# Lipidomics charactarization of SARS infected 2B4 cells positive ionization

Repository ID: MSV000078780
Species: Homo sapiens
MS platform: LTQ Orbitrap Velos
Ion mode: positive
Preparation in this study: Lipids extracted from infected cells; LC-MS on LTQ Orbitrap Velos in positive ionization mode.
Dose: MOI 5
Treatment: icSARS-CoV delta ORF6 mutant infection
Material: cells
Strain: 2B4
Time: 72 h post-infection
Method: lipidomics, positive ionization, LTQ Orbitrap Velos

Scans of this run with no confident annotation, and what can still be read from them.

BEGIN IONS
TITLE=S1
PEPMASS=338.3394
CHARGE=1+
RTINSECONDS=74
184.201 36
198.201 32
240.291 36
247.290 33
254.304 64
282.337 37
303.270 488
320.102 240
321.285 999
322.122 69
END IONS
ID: The ion is C22H44NO+. A better scan would help confirm this. Some main peaks are unassigned, so the spectrum may be mixed.

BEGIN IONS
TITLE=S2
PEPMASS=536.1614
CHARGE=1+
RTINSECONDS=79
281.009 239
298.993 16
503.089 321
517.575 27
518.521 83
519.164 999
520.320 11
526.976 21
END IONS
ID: Reads as siloxane background ion. A better scan would help confirm this.

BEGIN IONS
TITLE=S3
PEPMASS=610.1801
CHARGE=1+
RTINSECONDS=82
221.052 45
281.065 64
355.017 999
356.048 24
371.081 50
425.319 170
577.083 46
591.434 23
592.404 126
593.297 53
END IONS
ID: Reads as siloxane background ion. A better scan would help confirm this.

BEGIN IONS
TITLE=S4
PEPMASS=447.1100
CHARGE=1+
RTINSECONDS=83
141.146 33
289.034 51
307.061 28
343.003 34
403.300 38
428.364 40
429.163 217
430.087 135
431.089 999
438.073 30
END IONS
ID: Formula candidates: C23H19N4O4S+ 0.26.

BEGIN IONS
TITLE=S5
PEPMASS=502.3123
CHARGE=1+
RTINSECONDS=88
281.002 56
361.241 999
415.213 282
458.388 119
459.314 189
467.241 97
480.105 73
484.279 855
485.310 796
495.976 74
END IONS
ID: Ion formula probably C29H44NO6+. A better scan would help confirm this.

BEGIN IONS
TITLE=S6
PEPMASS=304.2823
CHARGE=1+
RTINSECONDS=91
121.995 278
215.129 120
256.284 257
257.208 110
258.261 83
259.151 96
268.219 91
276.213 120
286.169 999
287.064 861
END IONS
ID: The ion is C17H38NO3+. A better scan would help confirm this. Some main peaks are unassigned, so the spectrum may be mixed.

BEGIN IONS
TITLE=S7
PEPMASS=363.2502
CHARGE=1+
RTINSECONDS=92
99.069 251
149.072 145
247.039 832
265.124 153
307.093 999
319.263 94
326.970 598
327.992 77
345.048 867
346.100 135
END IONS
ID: Ion formula probably C22H35O4+. A better scan would help confirm this. Some main peaks are unassigned, so the spectrum may be mixed.

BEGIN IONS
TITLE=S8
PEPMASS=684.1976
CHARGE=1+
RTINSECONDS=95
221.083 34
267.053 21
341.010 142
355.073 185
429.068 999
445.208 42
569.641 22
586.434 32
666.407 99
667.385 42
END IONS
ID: Reads as siloxane background ion. A better scan would help confirm this.

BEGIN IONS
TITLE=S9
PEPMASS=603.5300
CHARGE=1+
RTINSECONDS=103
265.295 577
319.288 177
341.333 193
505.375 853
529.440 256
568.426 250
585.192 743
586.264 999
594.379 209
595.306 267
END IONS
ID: Ion formula probably C39H71O4+. Some main peaks are unassigned, so the spectrum may be mixed.

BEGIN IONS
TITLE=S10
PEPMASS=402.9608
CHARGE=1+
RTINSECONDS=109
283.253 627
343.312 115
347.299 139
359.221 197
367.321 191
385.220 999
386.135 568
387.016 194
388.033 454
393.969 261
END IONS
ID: Reads as inorganic or metal-containing ion. A better scan would help confirm this.

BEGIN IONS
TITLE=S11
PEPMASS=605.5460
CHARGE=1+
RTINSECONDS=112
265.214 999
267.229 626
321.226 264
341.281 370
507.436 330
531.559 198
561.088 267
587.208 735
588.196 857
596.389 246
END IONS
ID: The ion is C39H73O4+. A better scan would help confirm this.

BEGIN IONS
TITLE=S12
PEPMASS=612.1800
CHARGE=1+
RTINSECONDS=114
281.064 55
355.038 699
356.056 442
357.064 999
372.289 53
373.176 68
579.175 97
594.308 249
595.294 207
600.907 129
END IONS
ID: Reads as siloxane background ion. A better scan would help confirm this.

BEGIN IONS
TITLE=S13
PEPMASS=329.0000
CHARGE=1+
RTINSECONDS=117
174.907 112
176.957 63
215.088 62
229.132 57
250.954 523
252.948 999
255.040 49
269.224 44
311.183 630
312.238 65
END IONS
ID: Reads as inorganic or metal-containing ion.

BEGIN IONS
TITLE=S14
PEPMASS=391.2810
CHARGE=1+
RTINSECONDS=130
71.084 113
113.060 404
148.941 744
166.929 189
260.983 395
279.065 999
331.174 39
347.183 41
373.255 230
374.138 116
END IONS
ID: Ion formula probably C24H39O4+. Some main peaks are unassigned, so the spectrum may be mixed.

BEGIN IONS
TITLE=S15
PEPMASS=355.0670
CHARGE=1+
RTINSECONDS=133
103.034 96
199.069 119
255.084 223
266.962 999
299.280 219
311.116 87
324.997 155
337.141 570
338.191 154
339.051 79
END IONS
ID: Reads as siloxane background ion. A better scan would help confirm this.

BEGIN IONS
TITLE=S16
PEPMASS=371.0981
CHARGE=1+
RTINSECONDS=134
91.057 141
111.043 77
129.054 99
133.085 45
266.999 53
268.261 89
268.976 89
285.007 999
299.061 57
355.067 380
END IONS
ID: By mass alone: 129.054 C6H9O3+, 111.043 C6H7O2+.

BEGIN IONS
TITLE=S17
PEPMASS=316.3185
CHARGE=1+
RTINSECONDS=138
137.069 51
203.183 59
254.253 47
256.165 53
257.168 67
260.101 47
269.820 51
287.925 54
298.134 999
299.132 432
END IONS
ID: Ion formula probably C19H42NO2+. Some main peaks are unassigned, so the spectrum may be mixed.

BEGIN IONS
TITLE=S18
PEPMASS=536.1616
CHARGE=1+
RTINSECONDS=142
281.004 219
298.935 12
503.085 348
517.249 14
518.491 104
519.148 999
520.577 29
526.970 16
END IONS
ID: Reads as siloxane background ion. A better scan would help confirm this.

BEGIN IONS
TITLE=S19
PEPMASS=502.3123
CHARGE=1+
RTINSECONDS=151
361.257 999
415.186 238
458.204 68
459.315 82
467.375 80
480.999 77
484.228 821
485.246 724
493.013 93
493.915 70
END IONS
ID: Ion formula probably C29H44NO6+. A better scan would help confirm this. Some main peaks are unassigned, so the spectrum may be mixed.

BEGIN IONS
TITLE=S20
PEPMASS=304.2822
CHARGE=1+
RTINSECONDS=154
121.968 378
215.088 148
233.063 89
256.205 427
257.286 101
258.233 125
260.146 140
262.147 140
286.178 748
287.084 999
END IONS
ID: The ion is C17H38NO3+. A better scan would help confirm this. Some main peaks are unassigned, so the spectrum may be mixed.

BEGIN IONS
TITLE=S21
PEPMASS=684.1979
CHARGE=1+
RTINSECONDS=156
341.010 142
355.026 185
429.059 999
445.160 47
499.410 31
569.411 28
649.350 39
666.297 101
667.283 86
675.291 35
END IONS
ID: Reads as siloxane background ion. A better scan would help confirm this.

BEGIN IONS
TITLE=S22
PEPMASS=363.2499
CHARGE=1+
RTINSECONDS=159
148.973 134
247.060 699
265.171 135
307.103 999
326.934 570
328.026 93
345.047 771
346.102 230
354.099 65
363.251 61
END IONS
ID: Ion formula probably C22H35O4+. A better scan would help confirm this. Some main peaks are unassigned, so the spectrum may be mixed.

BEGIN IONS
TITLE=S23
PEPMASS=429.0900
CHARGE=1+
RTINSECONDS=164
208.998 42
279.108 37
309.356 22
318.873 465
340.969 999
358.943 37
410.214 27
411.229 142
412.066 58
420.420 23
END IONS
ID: Reads as inorganic or metal-containing ion. A better scan would help confirm this.

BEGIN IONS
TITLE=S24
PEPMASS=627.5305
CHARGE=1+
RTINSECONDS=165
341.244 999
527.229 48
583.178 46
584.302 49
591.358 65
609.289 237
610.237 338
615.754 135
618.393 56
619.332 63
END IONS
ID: Ion formula probably C41H71O4+. A better scan would help confirm this.

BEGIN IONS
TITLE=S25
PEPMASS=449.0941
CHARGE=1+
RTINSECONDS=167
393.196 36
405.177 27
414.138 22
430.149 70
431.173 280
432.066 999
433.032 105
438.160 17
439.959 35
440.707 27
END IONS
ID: Formula candidates: C15H21N4O10S+ 0.08.

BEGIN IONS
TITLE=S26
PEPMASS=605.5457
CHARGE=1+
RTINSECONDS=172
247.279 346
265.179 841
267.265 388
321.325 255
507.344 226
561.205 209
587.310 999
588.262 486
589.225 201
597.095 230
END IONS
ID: Ion formula probably C39H73O4+.

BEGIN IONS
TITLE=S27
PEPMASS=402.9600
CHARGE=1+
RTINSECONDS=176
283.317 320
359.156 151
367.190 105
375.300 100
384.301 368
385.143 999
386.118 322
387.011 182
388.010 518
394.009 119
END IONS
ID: Reads as inorganic or metal-containing ion. A better scan would help confirm this.

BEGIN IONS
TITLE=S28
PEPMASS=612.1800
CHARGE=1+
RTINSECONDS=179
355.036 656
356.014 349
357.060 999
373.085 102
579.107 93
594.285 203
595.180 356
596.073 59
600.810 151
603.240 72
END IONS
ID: Reads as siloxane background ion. A better scan would help confirm this.

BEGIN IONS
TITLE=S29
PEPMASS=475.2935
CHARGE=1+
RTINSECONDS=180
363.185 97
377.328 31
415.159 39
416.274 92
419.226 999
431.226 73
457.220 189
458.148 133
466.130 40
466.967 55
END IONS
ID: Ion formula probably C28H44O4P+. A better scan would help confirm this. Some main peaks are unassigned, so the spectrum may be mixed.

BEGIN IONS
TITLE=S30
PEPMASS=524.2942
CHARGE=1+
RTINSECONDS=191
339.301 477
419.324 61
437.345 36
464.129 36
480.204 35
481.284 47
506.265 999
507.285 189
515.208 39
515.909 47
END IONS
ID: The ion is C24H47NO9P+. A better scan would help confirm this.

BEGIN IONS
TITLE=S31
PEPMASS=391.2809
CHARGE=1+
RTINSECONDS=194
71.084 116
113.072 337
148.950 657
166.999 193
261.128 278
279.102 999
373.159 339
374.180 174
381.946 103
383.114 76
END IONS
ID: Ion formula probably C24H39O4+. Some main peaks are unassigned, so the spectrum may be mixed.

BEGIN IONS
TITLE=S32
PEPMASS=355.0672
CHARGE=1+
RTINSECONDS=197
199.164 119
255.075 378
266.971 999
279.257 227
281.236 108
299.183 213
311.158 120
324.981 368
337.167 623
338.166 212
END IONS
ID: Reads as siloxane background ion. A better scan would help confirm this.

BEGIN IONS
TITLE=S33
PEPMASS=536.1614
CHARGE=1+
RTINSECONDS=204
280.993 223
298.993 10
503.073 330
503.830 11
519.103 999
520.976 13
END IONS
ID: Reads as siloxane background ion. A better scan would help confirm this.

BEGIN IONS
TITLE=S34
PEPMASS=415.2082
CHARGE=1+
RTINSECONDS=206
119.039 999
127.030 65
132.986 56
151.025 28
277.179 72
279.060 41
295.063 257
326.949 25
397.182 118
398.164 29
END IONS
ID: Ion formula probably C24H31O6+. A better scan would help confirm this. Some main peaks are unassigned, so the spectrum may be mixed.
